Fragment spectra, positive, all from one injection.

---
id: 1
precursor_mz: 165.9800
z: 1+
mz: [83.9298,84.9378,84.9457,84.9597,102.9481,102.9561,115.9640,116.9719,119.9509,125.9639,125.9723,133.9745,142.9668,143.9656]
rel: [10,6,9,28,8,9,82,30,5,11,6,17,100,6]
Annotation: Likely inorganic or metal-containing ion. Estimated probability 0.80. It comes off at 7.5 min.

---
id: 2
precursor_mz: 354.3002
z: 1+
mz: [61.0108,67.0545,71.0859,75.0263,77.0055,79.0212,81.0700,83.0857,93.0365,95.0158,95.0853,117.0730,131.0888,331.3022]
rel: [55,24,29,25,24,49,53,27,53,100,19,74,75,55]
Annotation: Best ion formula, uncertain: C21H40NO3+. Much of the strong signal is not assigned to this ion. It comes off at 7.5 min.

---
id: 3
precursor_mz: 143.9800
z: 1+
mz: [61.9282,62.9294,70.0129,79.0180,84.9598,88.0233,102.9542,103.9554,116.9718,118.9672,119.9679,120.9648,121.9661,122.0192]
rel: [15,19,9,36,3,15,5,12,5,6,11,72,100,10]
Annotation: Likely inorganic or metal-containing ion. Estimated probability 0.80. It comes off at 7.5 min.

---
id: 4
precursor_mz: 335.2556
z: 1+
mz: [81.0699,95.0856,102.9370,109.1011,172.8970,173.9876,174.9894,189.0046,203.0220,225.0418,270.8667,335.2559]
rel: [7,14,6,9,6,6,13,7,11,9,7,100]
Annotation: Best ion formula, uncertain: C19H36NaO3+. Another ion of the same compound would help confirm this. It comes off at 7.5 min.

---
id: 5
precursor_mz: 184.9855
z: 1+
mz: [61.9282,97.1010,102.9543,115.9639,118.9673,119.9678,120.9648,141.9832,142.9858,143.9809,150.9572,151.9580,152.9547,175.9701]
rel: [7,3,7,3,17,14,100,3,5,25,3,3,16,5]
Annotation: Likely inorganic or metal-containing ion. Estimated probability 0.80. It comes off at 7.5 min.

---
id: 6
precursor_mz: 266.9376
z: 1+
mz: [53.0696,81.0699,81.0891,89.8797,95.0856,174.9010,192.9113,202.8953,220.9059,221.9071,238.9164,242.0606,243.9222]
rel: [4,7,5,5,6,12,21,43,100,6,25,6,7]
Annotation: Likely inorganic or metal-containing ion. Estimated probability 0.80. It comes off at 7.5 min.

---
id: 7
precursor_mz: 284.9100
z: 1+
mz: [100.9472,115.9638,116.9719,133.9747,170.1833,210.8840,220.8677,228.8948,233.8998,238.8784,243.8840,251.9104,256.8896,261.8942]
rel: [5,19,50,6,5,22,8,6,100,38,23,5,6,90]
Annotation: Likely inorganic or metal-containing ion. Estimated probability 0.80. It comes off at 7.5 min.

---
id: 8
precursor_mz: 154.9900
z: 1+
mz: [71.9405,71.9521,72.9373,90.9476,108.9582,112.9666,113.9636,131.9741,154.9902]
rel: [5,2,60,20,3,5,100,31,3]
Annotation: Likely inorganic or metal-containing ion. Estimated probability 0.80. It comes off at 7.6 min.

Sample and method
Source: Mus musculus
Mass spectrometer: Q Exactive
Study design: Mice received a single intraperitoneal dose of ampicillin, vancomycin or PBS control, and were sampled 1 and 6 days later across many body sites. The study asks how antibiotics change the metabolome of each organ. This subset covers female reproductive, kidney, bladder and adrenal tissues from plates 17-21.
This injection: method: C18 reverse phase, positive ESI, Q Exactive; extract: methanol-water (1:1); sex: female
Project: ABX 3D Mouse Plates 17-21
